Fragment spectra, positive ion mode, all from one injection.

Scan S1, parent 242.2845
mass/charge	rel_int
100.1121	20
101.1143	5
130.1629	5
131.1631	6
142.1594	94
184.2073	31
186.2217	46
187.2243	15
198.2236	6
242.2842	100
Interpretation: Composition C16H36N+; not identified further. Likely class: Organonitrogen compounds. This scan alone may not settle the call. Confidence 0.98. RT 840 s.
Fragment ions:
m/z 242.2842 precursor
m/z 186.2217 C12H28N+ loss of C4H8
m/z 142.1594 C9H20N+
m/z 100.1121 C6H14N+

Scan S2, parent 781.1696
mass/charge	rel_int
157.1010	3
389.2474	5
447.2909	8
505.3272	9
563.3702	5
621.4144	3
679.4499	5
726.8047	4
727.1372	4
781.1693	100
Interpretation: Mass differences fit 3 H2O to 727.1372. Fragments with one fitting formula: 157.1010 C12H13+. RT 567 s.

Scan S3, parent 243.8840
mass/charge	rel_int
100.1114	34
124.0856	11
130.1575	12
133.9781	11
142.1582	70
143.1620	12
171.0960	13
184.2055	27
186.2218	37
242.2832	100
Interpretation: Not annotated. RT 827 s.

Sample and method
Species: Mus musculus
Acquired on: maXis
Study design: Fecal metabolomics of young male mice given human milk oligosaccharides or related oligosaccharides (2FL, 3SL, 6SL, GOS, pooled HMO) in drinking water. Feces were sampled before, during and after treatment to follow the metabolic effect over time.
Sample: method: C18 reverse phase, positive ESI LC-MS/MS; time: day after treatment: d16; material: feces; treatment stage: Post-treatment; treatment: 6SL in drinking water
